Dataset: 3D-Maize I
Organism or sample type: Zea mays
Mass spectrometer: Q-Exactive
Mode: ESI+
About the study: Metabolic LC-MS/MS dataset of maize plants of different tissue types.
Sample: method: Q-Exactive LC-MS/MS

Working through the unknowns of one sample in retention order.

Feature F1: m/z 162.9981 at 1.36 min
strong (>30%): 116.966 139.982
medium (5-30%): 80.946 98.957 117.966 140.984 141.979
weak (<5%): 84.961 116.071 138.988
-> Likely inorganic or metal-containing ion. Confidence 0.80.

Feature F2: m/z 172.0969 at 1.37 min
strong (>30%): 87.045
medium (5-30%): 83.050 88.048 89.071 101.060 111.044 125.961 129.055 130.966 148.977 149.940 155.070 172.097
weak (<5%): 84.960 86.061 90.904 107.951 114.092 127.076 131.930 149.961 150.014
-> Ion formula probably C8H14NO3+. Confidence 0.80.
Annotated peaks: 172.097 C8H14NO3+ (precursor); 155.070 C8H11O3+ (loss of NH3); 129.055 C6H9O3+ (loss of C2H5N); 111.044 C6H7O2+ (loss of C2H7NO); 101.060 C5H9O2+ (loss of C3H5NO); 87.045 C4H7O2+ (loss of C4H7NO); 83.050 C5H7O+ (loss of C3H7NO2)

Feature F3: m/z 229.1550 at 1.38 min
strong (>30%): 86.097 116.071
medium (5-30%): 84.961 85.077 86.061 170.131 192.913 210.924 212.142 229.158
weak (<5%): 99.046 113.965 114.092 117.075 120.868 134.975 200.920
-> Tentatively H-Ile-Pro-OH, CCC(C)C(N)C(=O)N1CCCC1C(=O)O or a related isomer (C11H20N2O3, [M+H]+). Confidence 0.51.
Chance of each structure for C11H20N2O3 [M+H]+: H-Ile-Pro-OH, CCC(C)C(N)C(=O)N1CCCC1C(=O)O (0.18); Leucylproline, CC(C)CC(N)C(=O)N1CCCC1C(=O)O (0.09); not listed (0.73)
Annotated peaks: 229.158 C11H21N2O3+ (precursor); 116.071 C5H10NO2+; 86.097 C5H12N+; 86.061 C4H8NO+; 85.077 C4H9N2+

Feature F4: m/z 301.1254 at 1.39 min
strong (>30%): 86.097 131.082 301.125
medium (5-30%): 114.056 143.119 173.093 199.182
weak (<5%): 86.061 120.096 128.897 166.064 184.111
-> Low-mass fragments fit 131.082 C5H11N2O2+, 86.097 C5H12N+. Often a marker: 86.097 (leucine or isoleucine immonium); isomers are possible. Ranked ion formulas (unconfirmed): C10H17N6O5+ (score 0.13, explains 47%).

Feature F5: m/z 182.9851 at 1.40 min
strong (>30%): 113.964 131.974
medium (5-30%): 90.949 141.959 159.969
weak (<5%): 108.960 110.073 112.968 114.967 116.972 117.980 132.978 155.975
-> Likely inorganic or metal-containing ion. Confidence 0.80.

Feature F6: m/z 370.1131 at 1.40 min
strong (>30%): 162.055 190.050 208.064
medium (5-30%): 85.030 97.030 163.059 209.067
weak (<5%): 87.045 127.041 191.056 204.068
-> Ion C16H20NO9+, likely [M+H]+ of C16H19NO9; structure open. This scan alone may not settle the call. Confidence 0.75.
Annotated peaks: 190.050 C10H8NO3+; 162.055 C9H8NO2+

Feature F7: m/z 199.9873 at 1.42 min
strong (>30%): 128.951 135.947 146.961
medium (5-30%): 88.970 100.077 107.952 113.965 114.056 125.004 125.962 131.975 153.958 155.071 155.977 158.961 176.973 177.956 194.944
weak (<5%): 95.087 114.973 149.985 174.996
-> Likely inorganic or metal-containing ion. Confidence 0.80.

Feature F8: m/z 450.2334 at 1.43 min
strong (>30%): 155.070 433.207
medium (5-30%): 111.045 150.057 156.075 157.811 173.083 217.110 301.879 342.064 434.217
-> Likely 1,4,7,14,17,20-hexaoxacyclohexacosane-8,13,21,26-tetrone, O=C1CCCCC(=O)OCCOCCOC(=O)CCCCC(=O)OCCOCCO1 (C20H32O10, [M+NH4]+). Confidence 0.71.
Chance of each structure for C20H32O10 [M+NH4]+: 1,4,7,14,17,20-hexaoxacyclohexacosane-8,13,21,26-tetrone, O=C1CCCCC(=O)OCCOCCOC(=O)CCCCC(=O)OCCOCCO1 (0.71); not listed (0.29)
Annotated peaks: 434.217 C20H34O10+•; 433.207 C20H33O10+ (loss of NH3); 217.110 C13H15NO2+•; 155.070 C8H11O3+; 111.045 C6H7O2+

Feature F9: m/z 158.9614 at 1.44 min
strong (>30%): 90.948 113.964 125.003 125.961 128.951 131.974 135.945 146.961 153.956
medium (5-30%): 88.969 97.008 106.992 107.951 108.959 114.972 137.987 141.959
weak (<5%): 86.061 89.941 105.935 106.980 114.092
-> Likely inorganic or metal-containing ion. Confidence 0.80.

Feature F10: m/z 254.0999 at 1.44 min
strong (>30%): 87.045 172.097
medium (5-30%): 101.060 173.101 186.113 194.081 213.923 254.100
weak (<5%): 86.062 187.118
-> [M+Na]+ of C10H17NO5; best candidate, uncertain: 2-[acetyl(2-acetyloxyethyl)amino]ethyl acetate, CC(=O)OCCN(CCOC(C)=O)C(C)=O. Class: Carboxylic acids and derivatives. Confidence 0.64.
Chance of each structure for C10H17NO5 [M+Na]+: 2-[acetyl(2-acetyloxyethyl)amino]ethyl acetate, CC(=O)OCCN(CCOC(C)=O)C(C)=O (0.64); not listed (0.36)
Annotated peaks: 254.100 C10H17NNaO5+ (precursor); 194.081 C10H12NO3+ (loss of H5NaO2); 186.113 C9H16NO3+ (loss of CHNaO2); 172.097 C8H14NO3+ (loss of C2H3NaO2); 101.060 C5H9O2+; 87.045 C4H7O2+

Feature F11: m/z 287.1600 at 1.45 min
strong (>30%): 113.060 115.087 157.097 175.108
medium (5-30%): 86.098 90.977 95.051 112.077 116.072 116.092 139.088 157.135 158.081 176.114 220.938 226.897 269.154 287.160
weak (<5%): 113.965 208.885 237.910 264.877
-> Low-mass fragments fit 157.097 C7H13N2O2+, 115.087 C5H11N2O+, 113.060 C6H9O2+. Ranked ion formulas (unconfirmed): C13H23N2O5+ (score 0.47, explains 48%).

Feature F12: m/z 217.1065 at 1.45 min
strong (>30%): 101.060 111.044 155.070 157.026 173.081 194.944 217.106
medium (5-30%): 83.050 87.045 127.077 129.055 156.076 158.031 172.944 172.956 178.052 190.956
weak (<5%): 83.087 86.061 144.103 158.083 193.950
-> Low-mass fragments fit 129.055 C6H9O3+, 111.044 C6H7O2+, 101.060 C5H9O2+, 83.050 C5H7O+.

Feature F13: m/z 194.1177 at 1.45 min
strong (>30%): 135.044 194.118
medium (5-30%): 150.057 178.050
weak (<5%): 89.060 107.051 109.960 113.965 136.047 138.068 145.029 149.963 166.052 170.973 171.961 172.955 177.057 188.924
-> Composition C11H16NO2+; not identified further. This scan alone may not settle the call. Confidence 0.94.
Annotated peaks: 194.118 C11H16NO2+ (precursor); 135.044 C8H7O2+ (loss of C3H9N)

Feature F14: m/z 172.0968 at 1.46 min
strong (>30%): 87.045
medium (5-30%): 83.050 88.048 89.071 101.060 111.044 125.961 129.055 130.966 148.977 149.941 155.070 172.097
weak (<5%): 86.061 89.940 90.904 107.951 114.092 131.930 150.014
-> Ion formula probably C8H14NO3+. Confidence 0.80.
Annotated peaks: 172.097 C8H14NO3+ (precursor); 155.070 C8H11O3+ (loss of NH3); 129.055 C6H9O3+ (loss of C2H5N); 111.044 C6H7O2+ (loss of C2H7NO); 101.060 C5H9O2+ (loss of C3H5NO); 87.045 C4H7O2+ (loss of C4H7NO); 83.050 C5H7O+ (loss of C3H7NO2)

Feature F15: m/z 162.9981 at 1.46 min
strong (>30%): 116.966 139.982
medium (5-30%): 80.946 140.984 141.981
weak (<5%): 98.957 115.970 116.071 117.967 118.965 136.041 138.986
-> Likely inorganic or metal-containing ion. Confidence 0.80.

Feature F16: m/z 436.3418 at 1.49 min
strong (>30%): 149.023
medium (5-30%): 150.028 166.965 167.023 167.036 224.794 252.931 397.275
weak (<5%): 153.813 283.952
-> Tentatively Diisononyl phthalate, CC(C)CCCCCCOC(=O)c1ccccc1C(=O)OCCCCCCC(C)C or a related isomer (C26H42O4, [M+NH4]+). Class: Benzene and substituted derivatives. This scan alone may not settle the call. Confidence 0.51.
Chance of each structure for C26H42O4 [M+NH4]+: Diisononyl phthalate, CC(C)CCCCCCOC(=O)c1ccccc1C(=O)OCCCCCCC(C)C (0.18); Dinonyl phthalate, CCCCCCCCCOC(=O)c1ccccc1C(=O)OCCCCCCCCC (0.04); not listed (0.78)
Annotated peaks: 149.023 C8H5O3+

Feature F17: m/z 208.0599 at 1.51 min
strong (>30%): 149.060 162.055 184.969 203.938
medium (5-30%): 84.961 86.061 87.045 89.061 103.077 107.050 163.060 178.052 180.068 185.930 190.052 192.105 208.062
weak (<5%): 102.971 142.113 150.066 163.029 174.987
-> Ion C10H10NO4+, likely [M+H]+ of C10H9NO4; structure open. This scan alone may not settle the call. Confidence 0.74.
Annotated peaks: 208.062 C10H10NO4+ (precursor); 162.055 C9H8NO2+ (loss of CH2O2); 149.060 C9H9O2+ (loss of CHNO2); 107.050 C7H7O+; 87.045 C4H7O2+

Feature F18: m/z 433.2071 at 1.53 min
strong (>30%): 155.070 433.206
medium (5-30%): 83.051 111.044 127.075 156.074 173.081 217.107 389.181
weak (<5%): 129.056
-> [M+H]+ of C20H32O10; best candidate, uncertain: 1,4,7,14,17,20-hexaoxacyclohexacosane-8,13,21,26-tetrone, O=C1CCCCC(=O)OCCOCCOC(=O)CCCCC(=O)OCCOCCO1. Confidence 0.67.
Chance of each structure for C20H32O10 [M+H]+: 1,4,7,14,17,20-hexaoxacyclohexacosane-8,13,21,26-tetrone, O=C1CCCCC(=O)OCCOCCOC(=O)CCCCC(=O)OCCOCCO1 (0.67); not listed (0.33)
Annotated peaks: 433.206 C20H33O10+ (precursor); 389.181 C18H29O9+ (loss of C2H4O); 217.107 C10H17O5+; 173.081 C8H13O4+; 155.070 C8H11O3+; 127.075 C7H11O2+; 111.044 C6H7O2+

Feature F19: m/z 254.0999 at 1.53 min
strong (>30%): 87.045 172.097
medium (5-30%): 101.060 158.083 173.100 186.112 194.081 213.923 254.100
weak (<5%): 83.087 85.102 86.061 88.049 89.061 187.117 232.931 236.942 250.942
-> [M+Na]+ of C10H17NO5; best candidate, uncertain: 2-[acetyl(2-acetyloxyethyl)amino]ethyl acetate, CC(=O)OCCN(CCOC(C)=O)C(C)=O. Confidence 0.63.
Chance of each structure for C10H17NO5 [M+Na]+: 2-[acetyl(2-acetyloxyethyl)amino]ethyl acetate, CC(=O)OCCN(CCOC(C)=O)C(C)=O (0.63); not listed (0.37)
Annotated peaks: 254.100 C10H17NNaO5+ (precursor); 194.081 C10H12NO3+ (loss of H5NaO2); 186.112 C9H16NO3+ (loss of CHNaO2); 172.097 C8H14NO3+ (loss of C2H3NaO2); 101.060 C5H9O2+; 87.045 C4H7O2+

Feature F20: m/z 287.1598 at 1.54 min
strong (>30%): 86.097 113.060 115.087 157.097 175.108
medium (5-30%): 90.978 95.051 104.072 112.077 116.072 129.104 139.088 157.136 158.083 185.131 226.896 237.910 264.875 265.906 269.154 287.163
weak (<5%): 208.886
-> Ion formula probably C13H23N2O5+. This spectrum alone may not be enough to confirm it. Confidence 0.61.
Annotated peaks: 287.163 C13H23N2O5+ (precursor); 175.108 C7H15N2O3+; 157.097 C7H13N2O2+; 115.087 C5H11N2O+; 113.060 C6H9O2+; 112.077 C6H10NO+; 104.072 C4H10NO2+; 86.097 C5H12N+

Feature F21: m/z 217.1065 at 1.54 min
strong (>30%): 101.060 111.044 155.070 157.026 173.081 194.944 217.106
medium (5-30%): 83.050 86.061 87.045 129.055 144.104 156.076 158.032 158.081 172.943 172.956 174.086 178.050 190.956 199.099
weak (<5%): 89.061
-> Low-mass fragments fit 158.081 C7H12NO3+, 129.055 C6H9O3+, 111.044 C6H7O2+, 101.060 C5H9O2+, 87.045 C4H7O2+, 83.050 C5H7O+.

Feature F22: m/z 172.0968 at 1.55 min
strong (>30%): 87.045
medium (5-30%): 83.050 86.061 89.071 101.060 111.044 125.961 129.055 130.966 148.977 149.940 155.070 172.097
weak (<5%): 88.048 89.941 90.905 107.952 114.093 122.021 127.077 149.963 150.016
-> Ion formula probably C8H14NO3+. Confidence 0.80.
Annotated peaks: 172.097 C8H14NO3+ (precursor); 155.070 C8H11O3+ (loss of NH3); 129.055 C6H9O3+ (loss of C2H5N); 111.044 C6H7O2+ (loss of C2H7NO); 101.060 C5H9O2+ (loss of C3H5NO); 87.045 C4H7O2+ (loss of C4H7NO); 86.061 C4H8NO+ (loss of C4H6O2); 83.050 C5H7O+ (loss of C3H7NO2)
